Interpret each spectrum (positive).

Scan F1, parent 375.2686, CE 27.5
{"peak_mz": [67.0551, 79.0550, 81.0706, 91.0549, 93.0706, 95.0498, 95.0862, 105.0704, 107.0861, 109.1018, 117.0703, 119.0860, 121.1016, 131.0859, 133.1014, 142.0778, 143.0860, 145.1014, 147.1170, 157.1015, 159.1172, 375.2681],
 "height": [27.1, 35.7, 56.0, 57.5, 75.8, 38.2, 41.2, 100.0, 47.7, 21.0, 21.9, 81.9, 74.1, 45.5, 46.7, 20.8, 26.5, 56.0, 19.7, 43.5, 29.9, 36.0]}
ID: Best ion formula, uncertain: C27H35O+. Estimated probability 0.74.
Assigned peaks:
- 375.2681 = precursor
- 159.1172 = C12H15+
- 157.1015 = C12H13+
- 147.1170 = C11H15+
- 145.1014 = C11H13+
- 143.0860 = C11H11+
- 142.0778 = C11H10+•
- 133.1014 = C10H13+
- 131.0859 = C10H11+
- 121.1016 = C9H13+
- 119.0860 = C9H11+
- 117.0703 = C9H9+
- 109.1018 = C8H13+
- 107.0861 = C8H11+
- 105.0704 = C8H9+
- 95.0862 = C7H11+
- 95.0498 = C6H7O+
- 93.0706 = C7H9+
- 91.0549 = C7H7+
- 81.0706 = C6H9+
- 79.0550 = C6H7+
- 67.0551 = C5H7+
Ranked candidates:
- 3-hydroxy-10'-apo-alpha-carotenal, CC(C=CC=O)=CC=CC=C(C)C=CC=C(C)C=CC1C(C)=CC(O)CC1(C)C as [M+H-H2O]+ 0.13
- CC(C=CC=O)=CC=CC=C(C)C=CC=C(C)C=CC1C(C)=CC=CC1(C)C as [M+H]+ (in silico) 0.09
- other 0.78

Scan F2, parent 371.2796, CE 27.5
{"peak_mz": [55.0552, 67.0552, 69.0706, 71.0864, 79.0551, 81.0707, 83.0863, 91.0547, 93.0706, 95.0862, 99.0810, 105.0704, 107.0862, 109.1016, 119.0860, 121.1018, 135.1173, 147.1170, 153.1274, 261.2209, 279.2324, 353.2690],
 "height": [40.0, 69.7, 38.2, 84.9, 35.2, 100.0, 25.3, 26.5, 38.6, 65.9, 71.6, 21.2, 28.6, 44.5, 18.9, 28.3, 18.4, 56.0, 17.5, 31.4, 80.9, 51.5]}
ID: Ion C21H39O5+, likely [M+H]+ of C21H38O5; structure open. Estimated probability 0.71.
Assigned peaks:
- 353.2690 = C21H37O4+ loss of H2O
- 279.2324 = C18H31O2+ loss of C3H8O3
- 261.2209 = C18H29O+ loss of C3H10O4
- 153.1274 = C10H17O+
- 147.1170 = C11H15+
- 135.1173 = C10H15+
- 121.1018 = C9H13+
- 119.0860 = C9H11+
- 109.1016 = C8H13+
- 107.0862 = C8H11+
- 105.0704 = C8H9+
- 99.0810 = C6H11O+
- 95.0862 = C7H11+
- 93.0706 = C7H9+
- 91.0547 = C7H7+
- 83.0863 = C6H11+
- 81.0707 = C6H9+
- 79.0551 = C6H7+
- 71.0864 = C5H11+
- 69.0706 = C5H9+
- 67.0552 = C5H7+
- 55.0552 = C4H7+

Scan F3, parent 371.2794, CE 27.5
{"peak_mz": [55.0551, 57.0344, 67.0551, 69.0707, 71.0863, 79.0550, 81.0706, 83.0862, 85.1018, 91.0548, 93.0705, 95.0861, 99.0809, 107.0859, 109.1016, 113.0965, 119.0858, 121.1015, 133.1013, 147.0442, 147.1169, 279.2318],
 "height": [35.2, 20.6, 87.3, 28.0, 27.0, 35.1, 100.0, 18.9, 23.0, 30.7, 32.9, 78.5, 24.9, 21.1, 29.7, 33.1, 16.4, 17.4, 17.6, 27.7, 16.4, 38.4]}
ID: Ion C21H39O5+, likely [M+H]+ of C21H38O5; structure open. Estimated probability 0.72.
Assigned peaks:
- 279.2318 = C18H31O2+ loss of C3H8O3
- 147.1169 = C11H15+
- 147.0442 = C9H7O2+
- 133.1013 = C10H13+
- 121.1015 = C9H13+
- 119.0858 = C9H11+
- 113.0965 = C7H13O+
- 109.1016 = C8H13+
- 107.0859 = C8H11+
- 99.0809 = C6H11O+
- 95.0861 = C7H11+
- 93.0705 = C7H9+
- 91.0548 = C7H7+
- 85.1018 = C6H13+
- 83.0862 = C6H11+
- 81.0706 = C6H9+
- 79.0550 = C6H7+
- 71.0863 = C5H11+
- 69.0707 = C5H9+
- 67.0551 = C5H7+
- 57.0344 = C3H5O+
- 55.0551 = C4H7+

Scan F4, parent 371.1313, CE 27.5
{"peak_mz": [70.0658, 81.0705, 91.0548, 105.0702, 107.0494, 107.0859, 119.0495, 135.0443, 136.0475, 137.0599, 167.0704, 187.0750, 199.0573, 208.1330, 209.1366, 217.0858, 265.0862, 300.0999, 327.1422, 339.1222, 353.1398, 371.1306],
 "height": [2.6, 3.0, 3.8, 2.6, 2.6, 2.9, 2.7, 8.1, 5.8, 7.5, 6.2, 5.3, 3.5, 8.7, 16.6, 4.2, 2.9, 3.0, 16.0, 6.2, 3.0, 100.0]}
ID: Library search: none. Formula: undetermined. Losses from the precursor: CO2 to 327.1422. Small ions: 107.0859 C8H11+, 107.0494 C7H7O+, 105.0702 C8H9+, 91.0548 C7H7+, 81.0705 C6H9+.

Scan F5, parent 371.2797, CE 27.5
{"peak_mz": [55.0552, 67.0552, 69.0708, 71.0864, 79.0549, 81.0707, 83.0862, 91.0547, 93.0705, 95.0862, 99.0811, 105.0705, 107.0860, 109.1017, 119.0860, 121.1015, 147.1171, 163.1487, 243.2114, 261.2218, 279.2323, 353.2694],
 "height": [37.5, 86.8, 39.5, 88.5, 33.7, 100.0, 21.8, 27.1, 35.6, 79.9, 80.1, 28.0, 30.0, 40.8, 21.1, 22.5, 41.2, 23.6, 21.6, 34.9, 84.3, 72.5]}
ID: Ion C21H39O5+, likely [M+H]+ of C21H38O5; structure open. Estimated probability 0.71.
Assigned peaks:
- 353.2694 = C21H37O4+ loss of H2O
- 279.2323 = C18H31O2+ loss of C3H8O3
- 261.2218 = C18H29O+ loss of C3H10O4
- 243.2114 = C18H27+ loss of C3H12O5
- 163.1487 = C12H19+
- 147.1171 = C11H15+
- 121.1015 = C9H13+
- 119.0860 = C9H11+
- 109.1017 = C8H13+
- 107.0860 = C8H11+
- 105.0705 = C8H9+
- 99.0811 = C6H11O+
- 95.0862 = C7H11+
- 93.0705 = C7H9+
- 91.0547 = C7H7+
- 83.0862 = C6H11+
- 81.0707 = C6H9+
- 79.0549 = C6H7+
- 71.0864 = C5H11+
- 69.0708 = C5H9+
- 67.0552 = C5H7+
- 55.0552 = C4H7+

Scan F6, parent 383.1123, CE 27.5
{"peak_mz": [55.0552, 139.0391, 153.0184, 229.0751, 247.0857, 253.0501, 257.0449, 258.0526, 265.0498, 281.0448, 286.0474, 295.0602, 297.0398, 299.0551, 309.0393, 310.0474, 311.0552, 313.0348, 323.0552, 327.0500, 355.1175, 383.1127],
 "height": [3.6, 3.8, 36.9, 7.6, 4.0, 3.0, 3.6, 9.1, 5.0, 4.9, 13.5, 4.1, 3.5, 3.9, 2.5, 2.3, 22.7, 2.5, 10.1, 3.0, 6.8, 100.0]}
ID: Ion C21H19O7+, likely [M+H]+ of C21H18O7; structure open. Estimated probability 0.80.
Assigned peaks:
- 383.1127 = precursor
- 355.1175 = C20H19O6+ loss of CO
- 327.0500 = C17H11O7+ loss of C4H8
- 323.0552 = C18H11O6+ loss of C3H8O
- 313.0348 = C16H9O7+ loss of C5H10
- 311.0552 = C17H11O6+ loss of C4H8O
- 309.0393 = C17H9O6+ loss of C4H10O
- 299.0551 = C16H11O6+ loss of C5H8O
- 297.0398 = C16H9O6+ loss of C5H10O
- 295.0602 = C17H11O5+ loss of C4H8O2
- 286.0474 = C15H10O6+•
- 281.0448 = C16H9O5+ loss of C5H10O2
- 265.0498 = C16H9O4+ loss of C5H10O3
- 258.0526 = C14H10O5+•
- 257.0449 = C14H9O5+ loss of C7H10O2
- 253.0501 = C15H9O4+ loss of C6H10O3
- 153.0184 = C7H5O4+
- 139.0391 = C7H7O3+
- 55.0552 = C4H7+

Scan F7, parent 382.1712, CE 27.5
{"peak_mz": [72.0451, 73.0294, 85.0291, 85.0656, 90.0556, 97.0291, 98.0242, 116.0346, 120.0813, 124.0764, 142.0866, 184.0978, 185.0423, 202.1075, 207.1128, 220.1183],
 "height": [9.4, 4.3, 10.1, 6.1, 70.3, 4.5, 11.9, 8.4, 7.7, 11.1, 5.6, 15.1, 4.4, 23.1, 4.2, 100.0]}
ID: Tentatively CC(C)(COC1OC(CO)C(O)C(O)C1O)C(O)C(=O)NCCC(=O)O or a related isomer (C15H27NO10, [M+H]+). Class: Fatty Acyls. Estimated probability 0.66.
Assigned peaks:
- 220.1183 = C9H18NO5+ loss of C6H10O5
- 202.1075 = C9H16NO4+ loss of C6H12O6
- 184.0978 = C9H14NO3+ loss of C6H14O7
- 142.0866 = C7H12NO2+
- 124.0764 = C7H10NO+
- 120.0813 = C8H10N+
- 116.0346 = C4H6NO3+
- 98.0242 = C4H4NO2+
- 97.0291 = C5H5O2+
- 90.0556 = C3H8NO2+
- 85.0656 = C5H9O+
- 85.0291 = C4H5O2+
- 73.0294 = C3H5O2+
- 72.0451 = C3H6NO+
Ranked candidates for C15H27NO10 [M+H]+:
- CC(C)(COC1OC(CO)C(O)C(O)C1O)C(O)C(=O)NCCC(=O)O 0.22
- other 0.78

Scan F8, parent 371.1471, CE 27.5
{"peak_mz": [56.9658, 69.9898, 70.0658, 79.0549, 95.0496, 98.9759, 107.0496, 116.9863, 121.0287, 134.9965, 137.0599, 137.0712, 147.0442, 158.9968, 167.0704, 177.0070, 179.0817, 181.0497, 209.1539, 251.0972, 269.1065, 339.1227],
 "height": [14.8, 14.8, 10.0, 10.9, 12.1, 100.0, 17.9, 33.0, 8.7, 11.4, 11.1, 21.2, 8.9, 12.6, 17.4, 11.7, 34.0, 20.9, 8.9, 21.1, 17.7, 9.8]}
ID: Best ion formula, uncertain: C19H24NaO6+. Much of the strong signal is not assigned to this ion.

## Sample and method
Study organism: Juncus setchuensis
MS platform: Q Exactive
Title: Reference metabolome of Juncus setchuensis, several tissues, redundant spectra removed
